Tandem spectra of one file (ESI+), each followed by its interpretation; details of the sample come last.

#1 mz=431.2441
strong (>30%): 145.1019 [C11H13+] 161.1327 [C12H17+] 255.2112 [C19H27+]
medium (5-30%): 107.0874 135.1187 147.1184 [C11H15+] 159.1172 [C12H15+] 173.1329 [C13H17+] 199.1512 256.2138
Call: [M+H-2H2O]+ of C25H38O8; probably Androsterone glucuronide, CC12CCC3C(CCC4CC(OC5OC(C(=O)O)C(O)C(O)C5O)CCC43C)C1CCC2=O or a near isomer. Likely class: Steroids and steroid derivatives. (p = 0.82). RT = 4.8 min.
Ranked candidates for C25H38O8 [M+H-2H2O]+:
  Androsterone glucuronide, CC12CCC3C(CCC4CC(OC5OC(C(=O)O)C(O)C(O)C5O)CCC43C)C1CCC2=O, p=0.82
  5alpha-dihydrotestosterone 17-O-(beta-glucuronate), CC12CCC(=O)CC1CCC1C2CCC2(C)C(OC3OC(C(=O)O)C(O)C(O)C3O)CCC12, p=0.06
  none of these, p=0.12

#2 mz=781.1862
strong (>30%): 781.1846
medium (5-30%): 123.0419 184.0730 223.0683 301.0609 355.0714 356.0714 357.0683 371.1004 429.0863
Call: Reads as siloxane background ion. A better scan would help confirm this. (p = 0.93). RT = 9.7 min

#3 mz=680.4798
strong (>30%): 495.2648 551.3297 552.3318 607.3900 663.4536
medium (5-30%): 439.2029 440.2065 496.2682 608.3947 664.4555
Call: Best ion formula, uncertain: C42H67NO4P+. RT = 10.9 min

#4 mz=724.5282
strong (>30%): 361.2760 [C23H37O3+]
medium (5-30%): 105.0698 [C8H9+] 119.0895 203.1822 279.2691 [C19H35O+] 330.2818 [C22H36NO+] 362.2764 364.2618 [C18H39NO4P+] 484.2872 583.5128 [C39H67O3+]
Call: Tentatively the lipid PE O-36:5 (C41H74NO7P, [M+H]+). (p = 0.53). RT = 9.5 min

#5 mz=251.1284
strong (>30%): 135.0450 [C8H7O2+] 139.0389 [C7H7O3+] 153.0553 [C8H9O3+] 209.1182 [C12H17O3+]
medium (5-30%): 121.0288 [C7H5O2+] 154.0563 210.1229
weak (<5%): 91.0529 140.0442
Call: C14H19O4+; most likely C14H18O4 as [M+H]+. No structure assigned. (p = 0.79). RT = 5.3 min

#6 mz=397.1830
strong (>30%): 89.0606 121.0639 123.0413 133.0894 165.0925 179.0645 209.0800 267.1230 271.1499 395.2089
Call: Best ion formula, uncertain: C18H30NaO8+. A better scan would help confirm this. RT = 11.2 min

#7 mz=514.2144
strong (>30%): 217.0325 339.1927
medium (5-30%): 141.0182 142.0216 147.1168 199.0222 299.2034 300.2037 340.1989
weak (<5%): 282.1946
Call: C26H34NaO9+; most likely C26H34O9 as [M+Na]+. No structure assigned. What was isolated is the M+1 isotope of that ion. (p = 0.76). RT = 4.9 min

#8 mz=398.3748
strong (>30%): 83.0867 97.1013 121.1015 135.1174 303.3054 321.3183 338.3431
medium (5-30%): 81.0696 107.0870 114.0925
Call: Fragments with one fitting formula: 135.1174 C10H15+, 121.1015 C9H13+, 114.0925 C6H12NO+, 97.1013 C7H13+, 81.0696 C6H9+. RT = 9.1 min

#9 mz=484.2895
strong (>30%): 255.2118 [C19H27+] 273.2222 [C19H29O+]
medium (5-30%): 141.0190 [C6H5O4+] 145.1009 [C11H13+] 147.1172 [C11H15+] 199.1497 [C15H19+] 215.1788 256.2152 274.2262 291.2342 [C19H31O2+]
Call: [M+NH4]+ of C25H38O8; probably Androsterone glucuronide, CC12CCC3C(CCC4CC(OC5OC(C(=O)O)C(O)C(O)C5O)CCC43C)C1CCC2=O or a near isomer. Likely class: Steroids and steroid derivatives. (p = 0.75). RT = 4.7 min.
Ranked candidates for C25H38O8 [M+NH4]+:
  Androsterone glucuronide, CC12CCC3C(CCC4CC(OC5OC(C(=O)O)C(O)C(O)C5O)CCC43C)C1CCC2=O, p=0.75
  5alpha-dihydrotestosterone 17-O-(beta-glucuronate), CC12CCC(=O)CC1CCC1C2CCC2(C)C(OC3OC(C(=O)O)C(O)C(O)C3O)CCC12, p=0.05
  none of these, p=0.20

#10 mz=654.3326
strong (>30%): 581.2429 [C29H43O8P2+] 582.2459 637.3059 [C33H51O8P2+]
medium (5-30%): 337.0243 [C11H15O8P2+] 393.0876 [C15H23O8P2+] 525.1804 [C25H35O8P2+] 526.1833 583.2495 638.3091
weak (<5%): 639.3127
Call: Best ion formula, uncertain: C33H54NO8P2+. This spectrum alone may not be enough to confirm it. (p = 0.54). RT = 8.1 min.
Ranked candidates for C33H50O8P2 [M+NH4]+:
  CC(C)(C)c1ccc(OP2(=O)OCC3(CO2)COP(=O)(Oc2ccc(C(C)(C)C)cc2C(C)(C)C)OC3)c(C(C)(C)C)c1, p=0.25
  none of these, p=0.75

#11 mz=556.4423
strong (>30%): 89.0609 [C4H9O2+] 133.0862 [C6H13O3+] 177.1127 [C8H17O4+]
medium (5-30%): 107.0697 [C4H11O3+] 221.1393 [C10H21O5+] 265.1638 283.1761 [C12H27O7+] 327.2050 371.2252 372.2252 [C15H34NO9+]
Call: Tentatively Octaethylene glycol monododecyl ether, CCCCCCCCCCCCOCCOCCOCCOCCOCCOCCOCCOCCO or a related isomer (C28H58O9, [M+NH4]+). Likely class: Organooxygen compounds. (p = 0.65). RT = 7.1 min.
Ranked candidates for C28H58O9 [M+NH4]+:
  Octaethylene glycol monododecyl ether, CCCCCCCCCCCCOCCOCCOCCOCCOCCOCCOCCOCCO, p=0.65
  none of these, p=0.35

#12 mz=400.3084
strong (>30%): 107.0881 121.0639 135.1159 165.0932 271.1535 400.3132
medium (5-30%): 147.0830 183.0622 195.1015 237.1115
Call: Ion formula C22H42NO5+; adduct and structure open. A better scan would help confirm this. RT = 10.5 min

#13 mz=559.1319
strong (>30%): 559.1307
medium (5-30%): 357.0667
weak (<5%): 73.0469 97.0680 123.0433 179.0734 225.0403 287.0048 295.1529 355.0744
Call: Reads as siloxane background ion. A better scan would help confirm this. (p = 0.93). RT = 8.2 min

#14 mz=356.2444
strong (>30%): 93.0700 [C7H9+] 107.0864 [C8H11+] 135.1175 [C10H15+] 356.2440 [C19H34NO5+ (precursor)]
medium (5-30%): 85.0285 [C4H5O2+] 97.0656 [C6H9O+] 109.1024 [C8H13+] 136.1207 144.1015 [C7H14NO2+] 153.1284 [C10H17O+]
Call: C19H34NO5+; most likely C19H33NO5 as [M+H]+. No structure assigned. (p = 0.71). RT = 4.3 min

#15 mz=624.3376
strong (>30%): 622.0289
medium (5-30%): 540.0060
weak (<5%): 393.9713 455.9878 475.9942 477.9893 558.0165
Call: Best ion formula, uncertain: C32H50NO11+. A better scan would help confirm this. Much of the strong signal is not assigned to this ion. RT = 4.5 min

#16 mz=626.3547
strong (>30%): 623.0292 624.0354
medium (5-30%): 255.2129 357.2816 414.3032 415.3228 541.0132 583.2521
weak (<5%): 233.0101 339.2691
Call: Best ion formula, uncertain: C32H52NO11+. Much of the strong signal is not assigned to this ion. RT = 4.8 min

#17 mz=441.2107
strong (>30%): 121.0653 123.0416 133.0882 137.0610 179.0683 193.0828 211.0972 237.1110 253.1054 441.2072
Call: Fragments with one fitting formula: 137.0610 C8H9O2+, 121.0653 C8H9O+. RT = 10.1 min

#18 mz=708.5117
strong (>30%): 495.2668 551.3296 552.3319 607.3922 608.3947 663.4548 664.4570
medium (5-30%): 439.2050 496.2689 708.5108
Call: Mass differences fit C2H7N to 663.4548. Candidate ion formulas, none certain: C46H66N3O3+ (score 0.09, explains 64%). RT = 10.9 min

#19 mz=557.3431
strong (>30%): 285.2589 [C21H33+]
medium (5-30%): 95.0859 [C7H11+] 141.0181 [C6H5O4+] 149.1316 159.0294 [C6H7O5+] 175.1488 [C13H19+] 189.1631 203.1802 [C15H23+] 229.1944 286.2615
Call: C28H49N2O9+; most likely C28H45NO9 as [M+NH4]+. No structure assigned. Likely class: Steroids and steroid derivatives. (p = 0.76). RT = 5.0 min.
Ranked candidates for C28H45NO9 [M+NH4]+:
  CC(OC1OC(C(=O)O)C(O)C(O)C1O)C1CCC2C3CCC4CC(OC(N)=O)CCC4(C)C3CCC12C (in silico), p=0.07
  CC(OC(N)=O)C1CCC2C3CCC4CC(OC5OC(C(=O)O)C(O)C(O)C5O)CCC4(C)C3CCC12C (in silico), p=0.03
  none of these, p=0.90

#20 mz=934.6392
strong (>30%): 415.1766 [C23H27O7+] 471.2377 [C27H35O7+] 527.3010 [C31H43O7+] 581.2395 [C32H37O10+] 637.2982 693.3630 [C40H53O10+]
medium (5-30%): 259.1699 [C17H23O2+] 472.2394 528.3033 731.4128
Call: [M+NH4]+ of C56H84O10; best candidate, uncertain: CC(C)(C)c1cc(CCC(=O)OCC(CO)(COC(=O)CCc2cc(C(C)(C)C)c(O)c(C(C)(C)C)c2)COC(=O)CCc2cc(C(C)(C)C)c(O)c(C(C)(C)C)c2)cc(C(C)(C)C)c1O. A better scan would help confirm this. (p = 0.61). RT = 9.4 min.
Ranked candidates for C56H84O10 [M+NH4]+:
  CC(C)(C)c1cc(CCC(=O)OCC(CO)(COC(=O)CCc2cc(C(C)(C)C)c(O)c(C(C)(C)C)c2)COC(=O)CCc2cc(C(C)(C)C)c(O)c(C(C)(C)C)c2)cc(C(C)(C)C)c1O, p=0.61
  none of these, p=0.39

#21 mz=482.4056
strong (>30%): 89.0601 133.0862 177.1129 283.1760 [C12H27O7+]
medium (5-30%): 90.0639 134.0924 178.1206 195.1226 [C8H19O5+] 239.1498 [C10H23O6+] 284.1814
Call: C25H56NO7+; most likely C25H52O7 as [M+NH4]+. No structure assigned. Likely class: Organooxygen compounds. (p = 0.88). RT = 7.4 min.
Ranked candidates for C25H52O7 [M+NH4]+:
  CCCCCCCCCCCCCOCCOCCOCCOCCOCCOCCO, p=0.27
  CCCCCCCCCCCC(C)OCCOCCOCCOCCOCCOCCO (in silico), p=0.08
  none of these, p=0.65

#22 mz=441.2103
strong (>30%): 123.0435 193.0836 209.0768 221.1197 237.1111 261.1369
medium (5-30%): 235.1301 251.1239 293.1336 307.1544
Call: Unknown. RT = 11.7 min

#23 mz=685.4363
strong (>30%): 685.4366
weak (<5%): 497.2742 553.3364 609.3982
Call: Best ion formula, uncertain: C42H63NaO4P+. Another ion of the same compound would help confirm this. RT = 10.9 min

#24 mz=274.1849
strong (>30%): 81.0710 [C6H9+] 95.0858 [C7H11+] 119.0863 [C9H11+] 135.1187 137.1331 [C10H17+] 161.1337 [C12H17+] 169.1055 [C10H17S+]
medium (5-30%): 85.0111 [C4H5S+] 91.0551 [C7H7+] 133.1015 [C10H13+]
Call: Best ion formula, uncertain: C14H28NO2S+. (p = 0.76). RT = 4.6 min

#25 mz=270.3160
strong (>30%): 158.1912 [C10H24N+] 270.3169 [C18H40N+ (precursor)]
medium (5-30%): 156.1768
weak (<5%): 71.0831 159.1961
Call: [M]+ of C18H40N, probably Dimethyldioctylammonium, CCCCCCCC[N+](C)(C)CCCCCCCC. Likely class: Organonitrogen compounds. (p = 0.83). RT = 6.2 min.
Ranked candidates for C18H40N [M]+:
  Dimethyldioctylammonium, CCCCCCCC[N+](C)(C)CCCCCCCC, p=0.83
  none of these, p=0.17

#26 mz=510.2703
strong (>30%): 141.0189 [C6H5O4+] 299.2011 [C20H27O2+]
medium (5-30%): 113.0246 [C5H5O3+] 142.0223 147.1179 [C11H15+] 159.0302 [C6H7O5+] 217.0346 [C8H9O7+] 281.1917 [C20H25O+] 299.2353 300.2060
Call: C26H40NO9+; most likely C26H36O9 as [M+NH4]+. No structure assigned. (p = 0.73). RT = 4.9 min

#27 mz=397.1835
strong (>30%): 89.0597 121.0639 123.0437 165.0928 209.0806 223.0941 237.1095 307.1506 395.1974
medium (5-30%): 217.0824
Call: Best ion formula, uncertain: C18H30NaO8+. A better scan would help confirm this. RT = 12.0 min

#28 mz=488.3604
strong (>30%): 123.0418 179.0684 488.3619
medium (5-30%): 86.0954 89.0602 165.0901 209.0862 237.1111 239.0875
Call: Ion formula C26H50NO7+; adduct and structure open. A better scan would help confirm this. RT = 10.6 min

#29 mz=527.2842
strong (>30%): 197.0820 [C10H13O4+] 281.2273 [C21H29+] 299.2363 331.2298 [C21H31O3+] 353.2305
medium (5-30%): 141.0171 149.1322 [C11H17+] 195.1393 [C12H19O2+] 333.2438 [C21H33O3+] 354.2348
Call: Best ion formula, uncertain: C27H43O10+. A better scan would help confirm this. (p = 0.72). RT = 4.2 min.
Ranked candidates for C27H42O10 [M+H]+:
  CC12CC(=O)C3C(CCC4CC(OC5OC(C(=O)O)C(O)C(O)C5O)CCC43C)C1CCC2C(O)CO, p=0.12
  none of these, p=0.88

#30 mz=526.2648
strong (>30%): 191.1076 [C12H15O2+] 205.1234 [C13H17O2+] 287.2021 [C19H27O2+] 463.2340 [C25H35O8+]
medium (5-30%): 141.0191 [C6H5O4+] 159.0303 [C6H7O5+] 165.0918 [C10H13O2+] 217.1215 245.1535 [C16H21O2+] 288.2049
Call: C26H40NO10+; most likely C26H36O10 as [M+NH4]+. No structure assigned. Likely class: Prenol lipids. (p = 0.87). RT = 5.4 min

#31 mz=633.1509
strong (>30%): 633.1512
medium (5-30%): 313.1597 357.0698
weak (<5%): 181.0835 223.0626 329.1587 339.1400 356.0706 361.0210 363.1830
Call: Reads as siloxane background ion. A better scan would help confirm this. (p = 0.93). RT = 8.8 min

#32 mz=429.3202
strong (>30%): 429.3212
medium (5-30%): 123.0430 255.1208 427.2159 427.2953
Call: Best ion formula, uncertain: C24H45O6+. A better scan would help confirm this. RT = 10.2 min

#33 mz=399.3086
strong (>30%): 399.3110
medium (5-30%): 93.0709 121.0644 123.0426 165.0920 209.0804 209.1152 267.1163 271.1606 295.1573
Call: Fragments with one fitting formula: 93.0709 C7H9+. RT = 12.0 min

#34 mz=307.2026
strong (>30%): 122.0971 [C8H12N+] 182.1184 [C10H16NO2+]
medium (5-30%): 83.0862 [C6H11+] 123.1009 126.0912 [C7H12NO+] 164.1077 [C10H14NO+] 183.1220 247.1813 [C15H23N2O+]
weak (<5%): 105.0704 136.1116
Call: Best ion formula, uncertain: C17H27N2O3+. (p = 0.51). RT = 4.3 min

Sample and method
Organism: Homo sapiens
Acquired on: maXis
This injection: material: urine; treatment: storage in fridge for 24 hours
Dataset: Urine Storage Study 5.16.22
Tags: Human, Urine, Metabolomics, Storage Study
